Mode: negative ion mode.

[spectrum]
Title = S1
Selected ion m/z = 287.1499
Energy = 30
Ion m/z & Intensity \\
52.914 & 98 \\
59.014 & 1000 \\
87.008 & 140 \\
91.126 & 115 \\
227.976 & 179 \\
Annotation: Fragment formulas: 87.008 C3H3O3-, 59.014 C2H3O2-. Tentative composition C14H23O6-. The spectrum may be mixed. tR 1.9 min.

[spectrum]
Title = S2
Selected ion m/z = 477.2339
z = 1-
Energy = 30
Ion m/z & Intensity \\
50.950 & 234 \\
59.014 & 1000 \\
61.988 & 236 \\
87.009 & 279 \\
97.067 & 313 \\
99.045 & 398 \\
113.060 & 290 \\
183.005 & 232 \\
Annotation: Tentative composition C22H37O11-. A better scan would help confirm this. tR 1.9 min.

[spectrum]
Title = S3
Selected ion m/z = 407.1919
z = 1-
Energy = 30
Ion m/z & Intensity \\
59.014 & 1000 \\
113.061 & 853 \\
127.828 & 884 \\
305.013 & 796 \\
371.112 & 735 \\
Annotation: Fragments: 113.061 C6H9O2-, 59.014 C2H3O2-. Tentative composition C18H31O10-. Some main peaks are unassigned, so the spectrum may be mixed. tR 1.9 min.

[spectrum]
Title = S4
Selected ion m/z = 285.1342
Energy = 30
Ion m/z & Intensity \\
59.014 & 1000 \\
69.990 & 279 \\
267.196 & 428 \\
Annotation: Tentative composition C14H21O6-. The spectrum may be mixed. tR 1.9 min.

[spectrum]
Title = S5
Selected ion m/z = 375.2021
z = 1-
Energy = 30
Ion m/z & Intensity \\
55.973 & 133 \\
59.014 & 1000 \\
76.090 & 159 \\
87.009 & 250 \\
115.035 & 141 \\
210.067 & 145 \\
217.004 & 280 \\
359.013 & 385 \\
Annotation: The ion is C18H31O8-. A better scan would help confirm this. The spectrum may be mixed. tR 1.9 min.

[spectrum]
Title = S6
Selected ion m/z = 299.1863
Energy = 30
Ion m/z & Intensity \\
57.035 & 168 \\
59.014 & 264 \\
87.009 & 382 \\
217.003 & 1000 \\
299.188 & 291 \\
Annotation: Tentative composition C16H27O5-. A better scan would help confirm this. The spectrum may be mixed. tR 1.9 min.

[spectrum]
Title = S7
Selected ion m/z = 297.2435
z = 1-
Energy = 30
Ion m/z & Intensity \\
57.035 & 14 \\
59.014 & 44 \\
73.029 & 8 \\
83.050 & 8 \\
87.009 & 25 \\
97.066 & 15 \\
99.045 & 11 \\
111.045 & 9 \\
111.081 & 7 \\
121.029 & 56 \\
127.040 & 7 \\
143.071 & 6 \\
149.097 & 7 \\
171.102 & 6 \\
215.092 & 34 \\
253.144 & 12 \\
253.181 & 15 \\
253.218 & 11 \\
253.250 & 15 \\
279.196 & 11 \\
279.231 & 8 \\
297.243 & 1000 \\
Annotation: Peaks explained: 97.066 C6H9O-, 87.009 C3H3O3-, 59.014 C2H3O2-. The ion is C18H33O3-. tR 1.9 min.

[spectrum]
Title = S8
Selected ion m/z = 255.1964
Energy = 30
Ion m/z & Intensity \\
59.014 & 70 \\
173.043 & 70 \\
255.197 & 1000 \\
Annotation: The ion is C15H27O3-. A better scan would help confirm this. The spectrum may be mixed. tR 1.9 min.

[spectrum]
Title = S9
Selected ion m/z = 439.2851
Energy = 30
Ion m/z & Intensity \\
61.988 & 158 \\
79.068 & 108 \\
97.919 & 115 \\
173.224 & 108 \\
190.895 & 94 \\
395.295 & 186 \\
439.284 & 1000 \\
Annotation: Precursor loses CO2 to 395.295. Tentative composition C28H39O4-. A better scan would help confirm this. tR 1.9 min.

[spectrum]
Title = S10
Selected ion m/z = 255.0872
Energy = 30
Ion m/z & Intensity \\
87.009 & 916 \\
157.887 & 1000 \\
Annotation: The ion is C12H15O6-. A better scan would help confirm this. The spectrum may be mixed. tR 1.9 min.

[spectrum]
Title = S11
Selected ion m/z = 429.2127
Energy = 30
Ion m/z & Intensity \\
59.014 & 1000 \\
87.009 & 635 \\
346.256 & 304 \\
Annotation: Tentative composition C21H33O9-. A better scan would help confirm this. The spectrum may be mixed. tR 1.9 min.

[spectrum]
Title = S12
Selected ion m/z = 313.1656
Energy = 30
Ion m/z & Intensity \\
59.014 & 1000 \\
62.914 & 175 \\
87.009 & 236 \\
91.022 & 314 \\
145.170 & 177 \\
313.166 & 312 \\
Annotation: Main product ions: 87.009 C3H3O3-, 59.014 C2H3O2-. Tentative composition C16H25O6-. The spectrum may be mixed. tR 1.9 min.

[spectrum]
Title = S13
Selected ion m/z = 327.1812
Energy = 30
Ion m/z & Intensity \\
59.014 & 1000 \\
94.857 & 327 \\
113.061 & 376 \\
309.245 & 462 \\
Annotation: Tentative composition C17H27O6-. The spectrum may be mixed. tR 1.9 min.

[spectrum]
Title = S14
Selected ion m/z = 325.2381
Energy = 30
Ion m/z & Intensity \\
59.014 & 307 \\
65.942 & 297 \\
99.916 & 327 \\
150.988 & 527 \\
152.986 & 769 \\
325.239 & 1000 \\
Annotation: Tentative composition C19H33O4-. A better scan would help confirm this. Some main peaks are unassigned, so the spectrum may be mixed. The spectrum may be mixed. tR 1.9 min.

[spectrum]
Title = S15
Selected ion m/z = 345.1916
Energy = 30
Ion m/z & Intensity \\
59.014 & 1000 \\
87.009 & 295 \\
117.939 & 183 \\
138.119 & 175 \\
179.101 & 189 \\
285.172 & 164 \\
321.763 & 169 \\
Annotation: The ion is C17H29O7-. A better scan would help confirm this. The spectrum may be mixed. tR 1.9 min.

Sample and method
Source: Caenorhabditis elegans
Acquired on: Thermo Orbitrap ID-X Tribrid
Sample: genotype: osm-8(dr170) mutant; material: whole worms (day 1 adults); time: day 1 adult; medium: NGM plates with OP50, 51 mM NaCl; method: negative mode lipidomics, C18; sample source: C.Elegans tissue
Project: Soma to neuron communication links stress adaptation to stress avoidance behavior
